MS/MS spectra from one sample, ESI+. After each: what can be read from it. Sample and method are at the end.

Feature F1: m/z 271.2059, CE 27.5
67.0551:10[C5H7+] 69.0707:10[C5H9+] 69.9105:7 81.0706:16[C6H9+] 91.0548:7[C7H7+] 93.0706:10[C7H9+] 95.0861:22[C7H11+] 105.0703:12[C8H9+] 107.0860:16[C8H11+] 109.1018:15[C8H13+] 119.0859:25[C9H11+] 121.1016:12[C9H13+] 131.0858:10[C10H11+] 133.1013:18[C10H13+] 135.1168:7[C10H15+] 143.0858:8[C11H11+] 145.1014:19[C11H13+] 147.1171:9[C11H15+] 157.1013:11[C12H13+] 159.1170:19[C12H15+] 161.1331:8[C12H17+] 169.1014:16[C13H13+] 171.1169:13[C13H15+] 173.1327:26[C13H17+] 183.1169:24[C14H15+] 185.1330:8[C14H17+] 187.1482:9[C14H19+] 197.1328:13[C15H17+] 211.1122:15 211.1481:15[C16H19+] 225.1639:11[C17H21+] 229.1225:14 243.2109:11[C18H27+] 253.1589:32 253.1953:18[C19H25+] 271.2057:100[C19H27O+ precursor]
Composition C19H27O+; not identified further.

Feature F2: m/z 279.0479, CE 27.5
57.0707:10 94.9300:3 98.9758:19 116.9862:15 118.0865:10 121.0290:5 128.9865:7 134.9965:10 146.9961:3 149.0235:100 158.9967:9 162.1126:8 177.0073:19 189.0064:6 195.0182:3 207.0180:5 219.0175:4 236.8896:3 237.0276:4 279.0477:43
Low-mass fragments fit 118.0865 C5H12NO2+. Formula: undetermined. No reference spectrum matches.

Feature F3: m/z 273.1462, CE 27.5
55.0551:5[C4H7+] 67.0551:13[C5H7+] 69.0706:8[C5H9+] 79.0550:7[C6H7+] 81.0707:11[C6H9+] 85.0290:6[C4H5O2+] 91.0548:9[C7H7+] 93.0705:8[C7H9+] 95.0496:4[C6H7O+] 95.0862:12[C7H11+] 105.0704:14[C8H9+] 107.0861:14[C8H11+] 109.1016:9[C8H13+] 117.0703:8[C9H9+] 119.0858:14[C9H11+] 121.1015:12[C9H13+] 127.0391:4[C6H7O3+] 129.0700:5[C10H9+] 131.0858:14[C10H11+] 133.1013:9[C10H13+] 135.1172:7[C10H15+] 143.0859:8[C11H11+] 145.1013:20[C11H13+] 147.0445:8[C9H7O2+] 147.1170:6[C11H15+] 153.0184:16 157.1013:12[C12H13+] 159.1169:10[C12H15+] 171.1169:12[C13H15+] 173.1329:7[C13H17+] 185.1329:4[C14H17+] 189.0548:12 213.1638:11 227.1796:7 255.1746:10 273.1463:100[C15H22NaO3+ precursor]
Likely formula C15H22O3 ([M+Na]+, ion C15H22NaO3+).

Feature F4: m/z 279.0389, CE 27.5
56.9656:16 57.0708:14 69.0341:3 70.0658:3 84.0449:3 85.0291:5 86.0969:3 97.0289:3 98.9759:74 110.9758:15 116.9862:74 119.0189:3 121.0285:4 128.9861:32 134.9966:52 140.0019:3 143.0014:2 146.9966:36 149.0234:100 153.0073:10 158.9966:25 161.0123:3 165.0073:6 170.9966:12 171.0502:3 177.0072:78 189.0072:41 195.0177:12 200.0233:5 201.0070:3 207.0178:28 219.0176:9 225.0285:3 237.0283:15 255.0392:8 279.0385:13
Probably not a sample metabolite as such: calcium adduct ion, CaC8H15O8+.

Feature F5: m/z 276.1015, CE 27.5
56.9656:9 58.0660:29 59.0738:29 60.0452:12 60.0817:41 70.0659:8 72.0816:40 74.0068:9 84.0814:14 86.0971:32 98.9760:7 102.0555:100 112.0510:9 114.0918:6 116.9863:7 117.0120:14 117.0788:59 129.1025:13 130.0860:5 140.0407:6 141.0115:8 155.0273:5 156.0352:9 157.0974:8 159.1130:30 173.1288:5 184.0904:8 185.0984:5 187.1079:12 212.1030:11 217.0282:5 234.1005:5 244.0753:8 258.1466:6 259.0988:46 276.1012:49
Low-mass fragments fit 173.1288 C8H17N2O2+, 159.1130 C7H15N2O2+, 157.0974 C7H13N2O2+, 129.1025 C6H13N2O+, 114.0918 C6H12NO+, 112.0510 C4H6N3O+, 102.0555 C4H8NO2+, 86.0971 C5H12N+, 84.0814 C5H10N+. Possible markers: 86.0971 (leucine or isoleucine immonium). Tentative formulas, best first: C10H18N3O4S+, score 0.27. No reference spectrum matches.

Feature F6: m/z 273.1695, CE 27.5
55.0551:27[C4H7+] 67.0551:82[C5H7+] 69.0343:20[C4H5O+] 71.0499:76[C4H7O+] 79.0549:55[C6H7+] 81.0342:22[C5H5O+] 81.0706:52[C6H9+] 83.0498:32[C5H7O+] 85.0291:25[C4H5O2+] 91.0548:75[C7H7+] 93.0704:75[C7H9+] 95.0497:23[C6H7O+] 95.0861:37[C7H11+] 97.0653:24[C6H9O+] 101.0601:23[C5H9O2+] 105.0701:39[C8H9+] 107.0859:38[C8H11+] 109.1016:41[C8H13+] 111.0446:25[C6H7O2+] 117.0702:30[C9H9+] 119.0492:22[C8H7O+] 119.0856:26[C9H11+] 121.0648:18[C8H9O+] 129.0549:27[C6H9O3+] 131.0857:44[C10H11+] 133.1014:27[C10H13+] 147.0442:36[C9H7O2+] 153.0183:100 155.0703:22[C8H11O3+] 159.1170:32[C12H15+] 173.1314:20 195.1383:30[C12H19O2+] 201.1271:25[C14H17O+] 219.1381:26[C14H19O2+] 237.1480:36 255.1582:25
Likely formula C14H24O5 ([M+H]+, ion C14H25O5+).

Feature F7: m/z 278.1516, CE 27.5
55.0550:2 57.0707:6[C4H9+] 67.0550:6[C5H7+] 69.0706:9[C5H9+] 79.0551:5[C6H7+] 81.0706:100[C6H9+] 93.0707:3 95.0861:41[C7H11+] 98.9847:4 109.1014:2 121.1016:4 135.1174:3 137.1326:54[C10H17+] 147.0445:2 149.0238:7 235.1103:3 278.1519:3[C12H25NO4P+ precursor]
Best ion formula, uncertain: C12H25NO4P+.

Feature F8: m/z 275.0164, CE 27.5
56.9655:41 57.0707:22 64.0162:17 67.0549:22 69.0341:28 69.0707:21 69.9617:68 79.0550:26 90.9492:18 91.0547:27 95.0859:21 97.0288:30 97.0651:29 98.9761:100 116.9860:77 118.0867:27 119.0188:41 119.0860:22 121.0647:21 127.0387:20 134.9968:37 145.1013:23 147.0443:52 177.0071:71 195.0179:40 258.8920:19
Low-mass fragments fit 97.0288 C5H5O2+, 91.0547 C7H7+, 69.0341 C4H5O+, 67.0549 C5H7+. Possible markers: 91.0547 (benzyl or tropylium). Formula: undetermined. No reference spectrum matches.

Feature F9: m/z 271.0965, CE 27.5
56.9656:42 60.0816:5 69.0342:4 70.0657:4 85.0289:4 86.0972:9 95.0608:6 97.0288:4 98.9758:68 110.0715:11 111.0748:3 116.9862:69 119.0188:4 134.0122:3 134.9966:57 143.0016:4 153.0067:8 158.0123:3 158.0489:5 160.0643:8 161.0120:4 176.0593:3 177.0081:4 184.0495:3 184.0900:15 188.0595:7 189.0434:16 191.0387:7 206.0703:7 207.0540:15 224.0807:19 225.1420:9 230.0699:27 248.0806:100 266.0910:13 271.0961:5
Probably not a sample metabolite as such: calcium adduct ion, CaC10H19N2O4+.

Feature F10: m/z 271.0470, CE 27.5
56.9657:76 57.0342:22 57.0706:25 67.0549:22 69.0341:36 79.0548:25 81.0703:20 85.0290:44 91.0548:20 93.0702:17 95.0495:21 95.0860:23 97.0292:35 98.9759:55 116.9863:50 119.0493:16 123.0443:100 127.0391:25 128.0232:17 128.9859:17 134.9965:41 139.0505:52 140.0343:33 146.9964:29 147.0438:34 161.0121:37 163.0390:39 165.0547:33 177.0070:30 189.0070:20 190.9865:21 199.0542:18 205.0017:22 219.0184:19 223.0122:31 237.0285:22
Low-mass fragments fit 140.0343 C6H6NO3+, 139.0505 C6H7N2O2+, 127.0391 C6H7O3+, 123.0443 C7H7O2+, 97.0292 C5H5O2+, 95.0860 C7H11+, 95.0495 C6H7O+, 93.0702 C7H9+, 91.0548 C7H7+, 85.0290 C4H5O2+, 81.0703 C6H9+, 79.0548 C6H7+, 69.0341 C4H5O+, 67.0549 C5H7+, 57.0706 C4H9+, 57.0342 C3H5O+. Possible markers: 91.0548 (benzyl or tropylium). Formula: undetermined. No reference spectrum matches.

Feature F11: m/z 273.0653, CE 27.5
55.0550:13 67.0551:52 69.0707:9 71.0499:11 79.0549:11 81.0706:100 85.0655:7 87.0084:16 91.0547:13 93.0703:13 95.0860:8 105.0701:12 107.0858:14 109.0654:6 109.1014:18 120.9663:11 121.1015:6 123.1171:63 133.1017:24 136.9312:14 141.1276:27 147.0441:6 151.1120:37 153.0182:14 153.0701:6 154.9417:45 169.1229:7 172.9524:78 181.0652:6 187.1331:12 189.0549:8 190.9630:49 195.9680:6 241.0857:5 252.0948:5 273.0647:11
Low-mass fragments fit 121.1015 C9H13+, 109.1014 C8H13+, 109.0654 C7H9O+, 107.0858 C8H11+, 105.0701 C8H9+, 95.0860 C7H11+, 93.0703 C7H9+, 91.0547 C7H7+, 87.0084 C3H3O3+, 85.0655 C5H9O+, 81.0706 C6H9+, 79.0549 C6H7+. Formula: undetermined. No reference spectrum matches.

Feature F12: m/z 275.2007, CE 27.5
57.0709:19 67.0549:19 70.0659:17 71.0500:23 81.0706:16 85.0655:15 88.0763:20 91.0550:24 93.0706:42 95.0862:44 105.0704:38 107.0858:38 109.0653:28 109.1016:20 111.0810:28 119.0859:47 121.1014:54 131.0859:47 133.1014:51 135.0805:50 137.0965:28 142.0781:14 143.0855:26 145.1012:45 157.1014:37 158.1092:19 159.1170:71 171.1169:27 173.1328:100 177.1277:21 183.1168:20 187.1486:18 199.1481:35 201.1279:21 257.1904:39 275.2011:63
Losses from the precursor: H2O to 257.1904. Low-mass fragments fit 173.1328 C13H17+, 171.1169 C13H15+, 159.1170 C12H15+, 157.1014 C12H13+, 145.1012 C11H13+, 143.0855 C11H11+, 137.0965 C9H13O+, 135.0805 C9H11O+, 133.1014 C10H13+, 131.0859 C10H11+, 121.1014 C9H13+, 119.0859 C9H11+, 111.0810 C7H11O+, 109.1016 C8H13+, 109.0653 C7H9O+, 107.0858 C8H11+, 105.0704 C8H9+, 95.0862 C7H11+, 93.0706 C7H9+, 91.0550 C7H7+, 85.0655 C5H9O+, 81.0706 C6H9+, 70.0659 C4H8N+, 67.0549 C5H7+. Possible markers: 91.0550 (benzyl or tropylium), 70.0659 (proline immonium). Formula: undetermined. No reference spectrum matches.

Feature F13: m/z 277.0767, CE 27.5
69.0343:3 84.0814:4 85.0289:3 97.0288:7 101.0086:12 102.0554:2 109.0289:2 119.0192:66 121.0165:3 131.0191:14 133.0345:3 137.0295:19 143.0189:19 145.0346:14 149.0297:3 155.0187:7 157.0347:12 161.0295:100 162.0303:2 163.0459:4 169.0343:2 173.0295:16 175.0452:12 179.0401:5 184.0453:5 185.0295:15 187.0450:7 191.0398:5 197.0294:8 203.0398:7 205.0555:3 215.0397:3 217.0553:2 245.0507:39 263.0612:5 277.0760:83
Losses from the precursor: CH4O to 245.0507, C5H8O4 to 145.0346, C6H10O4 to 131.0191. Formula: undetermined. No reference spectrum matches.

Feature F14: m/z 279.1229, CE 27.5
55.0551:30[C4H7+] 57.0708:13[C4H9+] 83.0499:75[C5H7O+] 121.0287:5[C7H5O2+] 147.0441:7[C9H7O2+] 149.0235:100[C8H5O3+] 167.0341:2 190.0499:2
Likely formula C15H18O5 ([M+H]+, ion C15H19O5+).

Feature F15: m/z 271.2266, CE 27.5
55.0551:63[C4H7+] 57.0707:17[C4H9+] 67.0550:60[C5H7+] 69.0706:88[C5H9+] 71.0498:9[C4H7O+] 79.0549:22[C6H7+] 81.0705:84[C6H9+] 83.0497:9[C5H7O+] 83.0861:53[C6H11+] 91.0548:19[C7H7+] 93.0705:33[C7H9+] 95.0860:100[C7H11+] 97.0654:12[C6H9O+] 97.1016:59[C7H13+] 105.0702:24[C8H9+] 107.0859:29[C8H11+] 109.1015:38[C8H13+] 111.1172:25[C8H15+] 119.0859:27[C9H11+] 121.1015:37[C9H13+] 123.1173:13[C9H15+] 127.0389:12 133.1014:31[C10H13+] 135.1169:33[C10H15+] 137.1322:17[C10H17+] 139.1116:11[C9H15O+] 145.1011:10[C11H13+] 147.1169:21[C11H15+] 151.1479:10[C11H19+] 159.0801:10 161.1326:19 173.1324:10[C13H17+] 175.1481:11[C13H19+] 217.1949:42[C16H25+] 235.2054:29[C16H27O+] 253.2166:20[C16H29O2+]
Composition C16H31O3+; not identified further.

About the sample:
Species named by the depositors: Solidago canadensis
Mass spectrometer: Q Exactive
Dataset: Reference metabolome of Solidago canadensis, several tissues, redundant spectra removed
